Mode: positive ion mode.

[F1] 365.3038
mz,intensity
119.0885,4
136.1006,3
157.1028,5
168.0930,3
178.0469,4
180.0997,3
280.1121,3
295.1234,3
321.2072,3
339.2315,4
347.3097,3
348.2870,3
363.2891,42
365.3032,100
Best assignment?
Ion formula C21H42NaO3+; adduct and structure open. Another ion of the same compound would help confirm this. RT = 10.4 min

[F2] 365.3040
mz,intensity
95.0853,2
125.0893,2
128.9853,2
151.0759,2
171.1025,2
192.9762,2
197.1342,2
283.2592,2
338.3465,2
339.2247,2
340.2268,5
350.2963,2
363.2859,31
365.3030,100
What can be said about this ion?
Ion formula C21H42NaO3+; adduct and structure open. Another ion of the same compound would help confirm this. RT = 10.4 min

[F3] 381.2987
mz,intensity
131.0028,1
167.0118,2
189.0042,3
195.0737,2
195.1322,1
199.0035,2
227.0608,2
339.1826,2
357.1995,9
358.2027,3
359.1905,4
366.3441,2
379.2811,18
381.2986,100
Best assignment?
Best ion formula, uncertain: C21H42NaO4+. A better scan would help confirm this. RT = 10.5 min

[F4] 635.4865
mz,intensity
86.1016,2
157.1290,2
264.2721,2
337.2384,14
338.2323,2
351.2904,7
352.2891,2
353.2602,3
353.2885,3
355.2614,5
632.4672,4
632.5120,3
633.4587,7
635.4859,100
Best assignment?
Best ion formula, uncertain: C36H68NaO7+. A better scan would help confirm this. RT = 10.5 min

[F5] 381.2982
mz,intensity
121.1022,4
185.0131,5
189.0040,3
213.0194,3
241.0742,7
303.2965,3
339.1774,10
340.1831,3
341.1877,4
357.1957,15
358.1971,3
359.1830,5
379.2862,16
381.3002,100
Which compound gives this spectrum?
Best ion formula, uncertain: C21H42NaO4+. A better scan would help confirm this. RT = 10.5 min

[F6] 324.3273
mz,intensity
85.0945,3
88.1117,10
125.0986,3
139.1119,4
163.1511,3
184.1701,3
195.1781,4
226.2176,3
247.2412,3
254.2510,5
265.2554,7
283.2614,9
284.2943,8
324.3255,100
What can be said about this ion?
Best ion formula, uncertain: C21H42NO+. A better scan would help confirm this. RT = 10.5 min

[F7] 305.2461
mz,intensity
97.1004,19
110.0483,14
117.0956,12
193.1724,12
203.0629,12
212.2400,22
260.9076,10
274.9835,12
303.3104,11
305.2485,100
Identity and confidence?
Best ion formula, uncertain: C20H33O2+. A better scan would help confirm this. RT = 10.5 min

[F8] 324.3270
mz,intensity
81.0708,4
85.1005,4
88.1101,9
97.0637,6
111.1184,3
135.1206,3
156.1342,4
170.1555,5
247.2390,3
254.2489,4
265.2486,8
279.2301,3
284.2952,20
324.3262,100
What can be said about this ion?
Best ion formula, uncertain: C21H42NO+. RT = 10.5 min

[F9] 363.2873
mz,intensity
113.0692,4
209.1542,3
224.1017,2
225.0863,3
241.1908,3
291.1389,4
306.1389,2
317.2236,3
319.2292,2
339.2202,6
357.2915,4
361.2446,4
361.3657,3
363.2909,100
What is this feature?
Best ion formula, uncertain: C21H40NaO3+. Another ion of the same compound would help confirm this. RT = 10.5 min

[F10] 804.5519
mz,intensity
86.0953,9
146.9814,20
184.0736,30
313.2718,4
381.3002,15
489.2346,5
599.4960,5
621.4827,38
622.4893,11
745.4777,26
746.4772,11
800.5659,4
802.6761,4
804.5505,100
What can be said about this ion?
Tentatively the lipid PC 36:4 (C44H80NO8P, [M+Na]+). (p = 0.58). RT = 10.5 min.
Peaks: m/z 146.9814 C2H5NaO4P+; m/z 745.4777 C41H71NaO8P+; m/z 746.4772 C40H70NNaO8P+; m/z 804.5505 precursor

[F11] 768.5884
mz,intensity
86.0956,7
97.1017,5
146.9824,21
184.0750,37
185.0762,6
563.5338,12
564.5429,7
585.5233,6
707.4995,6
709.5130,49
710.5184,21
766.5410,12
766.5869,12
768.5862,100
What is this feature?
Tentatively the lipid PC O-34:1 (C42H84NO7P, [M+Na]+). A better scan would help confirm this. (p = 0.69). RT = 10.5 min.
Peaks: m/z 97.1017 C7H13+; m/z 146.9824 C2H5NaO4P+; m/z 709.5130 C39H75NaO7P+; m/z 768.5862 precursor

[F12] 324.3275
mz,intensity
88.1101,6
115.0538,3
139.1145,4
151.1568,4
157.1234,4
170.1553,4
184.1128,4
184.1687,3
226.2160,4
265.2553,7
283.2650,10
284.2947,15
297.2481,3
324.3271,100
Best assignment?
Best ion formula, uncertain: C21H42NO+. A better scan would help confirm this. RT = 10.6 min

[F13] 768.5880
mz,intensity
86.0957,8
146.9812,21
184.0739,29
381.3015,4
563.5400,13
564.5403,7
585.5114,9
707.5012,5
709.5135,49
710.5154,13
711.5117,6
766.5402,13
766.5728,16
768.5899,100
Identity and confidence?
Likely the lipid PC O-34:1 (C42H84NO7P, [M+Na]+). (p = 0.75). RT = 10.6 min.
Peaks: m/z 86.0957 C5H12N+; m/z 381.3015 C23H41O4+; m/z 709.5135 C39H75NaO7P+; m/z 768.5899 precursor

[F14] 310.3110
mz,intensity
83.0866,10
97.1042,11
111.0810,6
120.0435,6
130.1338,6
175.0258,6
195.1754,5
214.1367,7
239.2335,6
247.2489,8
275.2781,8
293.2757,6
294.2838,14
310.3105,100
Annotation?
Best ion formula, uncertain: C20H40NO+. RT = 10.6 min

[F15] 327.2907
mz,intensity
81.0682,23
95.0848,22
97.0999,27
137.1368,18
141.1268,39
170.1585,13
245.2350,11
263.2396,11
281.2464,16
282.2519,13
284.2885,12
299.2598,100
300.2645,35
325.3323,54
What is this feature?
Best ion formula, uncertain: C20H39O3+. A better scan would help confirm this. RT = 10.6 min

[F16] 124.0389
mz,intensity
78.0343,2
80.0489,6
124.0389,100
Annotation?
Tentatively nicotinic acid, O=C(O)c1cccnc1 (C6H5NO2, [M+H]+). A better scan would help confirm this. (p = 0.65). RT = 10.7 min.
Ranked candidates for C6H5NO2 [M+H]+: 0.65 nicotinic acid, O=C(O)c1cccnc1; 0.04 3,4-didehydro-1,2-dihydropyridine-6-carboxylic acid, O=C(O)C1=CC#CCN1; 0.03 1,4-dihydrofuro[3,4-b]pyrrol-6-one, O=C1OCc2cc[nH]c21; 0.28 something else
Peaks: m/z 78.0343 C5H4N+; m/z 80.0489 C5H6N+; m/z 124.0389 precursor

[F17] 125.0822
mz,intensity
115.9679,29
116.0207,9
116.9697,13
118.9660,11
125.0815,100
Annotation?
Best ion formula, uncertain: C5H9N4+. A better scan would help confirm this. RT = 10.7 min

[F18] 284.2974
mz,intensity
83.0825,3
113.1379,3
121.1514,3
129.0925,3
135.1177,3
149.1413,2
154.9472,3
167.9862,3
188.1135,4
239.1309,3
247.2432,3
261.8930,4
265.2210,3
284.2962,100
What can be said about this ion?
Best ion formula, uncertain: C18H38NO+. A better scan would help confirm this. RT = 10.7 min

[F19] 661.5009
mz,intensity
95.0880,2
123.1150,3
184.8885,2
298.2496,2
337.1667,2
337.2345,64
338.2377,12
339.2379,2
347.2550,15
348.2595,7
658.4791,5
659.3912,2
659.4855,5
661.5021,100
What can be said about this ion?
Formula candidates: C35H69N2O9+ (68% of fragment height). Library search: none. RT = 10.8 min

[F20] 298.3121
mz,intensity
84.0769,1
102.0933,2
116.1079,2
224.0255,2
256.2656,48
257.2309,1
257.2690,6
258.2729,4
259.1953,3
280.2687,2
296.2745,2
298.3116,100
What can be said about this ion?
C19H40NO+; most likely C19H39NO as [M+H]+. No structure assigned. A better scan would help confirm this. (p = 0.80). RT = 10.8 min.
Ranked candidates for C19H39NO [M+H]+: 0.17 Hexadecanoic acid propylamide, CCCCCCCCCCCCCCCC(=O)NCCC; 0.03 Palmitoylisopropylamide, CCCCCCCCCCCCCCCC(=O)NC(C)C; 0.80 something else
Peaks: m/z 116.1079 C6H14NO+; m/z 256.2656 C16H34NO+; m/z 298.3116 precursor

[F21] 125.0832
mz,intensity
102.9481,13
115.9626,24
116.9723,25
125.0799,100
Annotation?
Best ion formula, uncertain: C5H9N4+. A better scan would help confirm this. RT = 10.8 min

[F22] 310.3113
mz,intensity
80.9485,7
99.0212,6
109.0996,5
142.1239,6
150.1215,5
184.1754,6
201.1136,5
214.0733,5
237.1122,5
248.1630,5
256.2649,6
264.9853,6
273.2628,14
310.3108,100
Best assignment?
Best ion formula, uncertain: C20H40NO+. RT = 10.8 min

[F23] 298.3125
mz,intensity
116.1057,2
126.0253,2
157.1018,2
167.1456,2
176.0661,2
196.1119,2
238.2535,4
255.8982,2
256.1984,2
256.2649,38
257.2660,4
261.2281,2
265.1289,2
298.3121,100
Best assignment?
C19H40NO+; most likely C19H39NO as [M+H]+. No structure assigned. A better scan would help confirm this. (p = 0.90). RT = 10.8 min.
Ranked candidates for C19H39NO [M+H]+: 0.30 Palmitoylisopropylamide, CCCCCCCCCCCCCCCC(=O)NC(C)C; 0.03 Hexadecanoic acid propylamide, CCCCCCCCCCCCCCCC(=O)NCCC; 0.67 something else
Peaks: m/z 238.2535 C16H32N+; m/z 256.2649 C16H34NO+; m/z 298.3121 precursor

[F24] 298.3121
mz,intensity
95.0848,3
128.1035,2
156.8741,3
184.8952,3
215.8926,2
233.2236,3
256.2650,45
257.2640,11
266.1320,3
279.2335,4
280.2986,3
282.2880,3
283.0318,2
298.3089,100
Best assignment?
Losses from the precursor: C3H6 to 256.2650. Formula candidates: C19H40NO+ (27% of fragment height). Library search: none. RT = 10.9 min

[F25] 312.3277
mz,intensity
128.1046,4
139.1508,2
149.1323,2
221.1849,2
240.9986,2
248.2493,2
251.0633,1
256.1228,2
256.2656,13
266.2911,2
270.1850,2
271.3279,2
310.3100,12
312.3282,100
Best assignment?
Best ion formula, uncertain: C20H42NO+. A better scan would help confirm this. RT = 10.9 min

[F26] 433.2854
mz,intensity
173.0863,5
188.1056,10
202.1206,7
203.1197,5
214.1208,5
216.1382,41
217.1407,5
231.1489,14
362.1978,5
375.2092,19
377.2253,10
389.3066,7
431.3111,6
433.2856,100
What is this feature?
Tentatively CCOc1ccc2c(c1)C(C)=CC(C)(C)N2c1cc(OCC)cc2c1NC(C)(C)C=C2C (C28H36N2O2, [M+H]+). (p = 0.69). RT = 10.9 min.
Ranked candidates for C28H36N2O2 [M+H]+: 0.69 CCOc1ccc2c(c1)C(C)=CC(C)(C)N2c1cc(OCC)cc2c1NC(C)(C)C=C2C; 0.31 something else
Peaks: m/z 203.1197 C12H15N2O+; m/z 216.1382 C14H18NO+; m/z 231.1489 C14H19N2O+; m/z 362.1978 C23H26N2O2+•; m/z 375.2092 C24H27N2O2+; m/z 377.2253 C24H29N2O2+; m/z 433.2856 precursor

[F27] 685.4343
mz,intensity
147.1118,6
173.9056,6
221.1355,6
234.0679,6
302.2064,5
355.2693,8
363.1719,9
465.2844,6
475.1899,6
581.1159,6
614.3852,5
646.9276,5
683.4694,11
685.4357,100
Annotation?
Best ion formula, uncertain: C42H63NaO4P+. Another ion of the same compound would help confirm this. RT = 10.9 min

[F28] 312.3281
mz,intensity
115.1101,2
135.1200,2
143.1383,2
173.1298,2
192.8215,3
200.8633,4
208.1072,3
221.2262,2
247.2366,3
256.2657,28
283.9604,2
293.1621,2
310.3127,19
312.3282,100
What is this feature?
Best ion formula, uncertain: C20H42NO+. A better scan would help confirm this. RT = 10.9 min

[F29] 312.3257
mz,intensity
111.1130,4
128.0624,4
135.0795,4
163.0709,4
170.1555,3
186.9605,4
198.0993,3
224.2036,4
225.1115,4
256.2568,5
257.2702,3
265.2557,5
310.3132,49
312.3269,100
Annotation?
Best ion formula, uncertain: C20H42NO+. A better scan would help confirm this. RT = 10.9 min

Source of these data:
Species: Mus musculus
Acquired on: maXis
Study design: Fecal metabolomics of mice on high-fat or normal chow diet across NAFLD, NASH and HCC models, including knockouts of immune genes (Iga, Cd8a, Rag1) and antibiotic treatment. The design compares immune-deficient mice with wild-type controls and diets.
Sample: material: feces; genotype: Cd8a knockout; treatment: normal chow diet; health: NASH, CD8KO; time: 6 months; method: reverse phase C18, ESI positive, maXis Impact HD; antibiotics: none; extract: ethanol-water (9:1); strain: C57Bl/6
Dataset: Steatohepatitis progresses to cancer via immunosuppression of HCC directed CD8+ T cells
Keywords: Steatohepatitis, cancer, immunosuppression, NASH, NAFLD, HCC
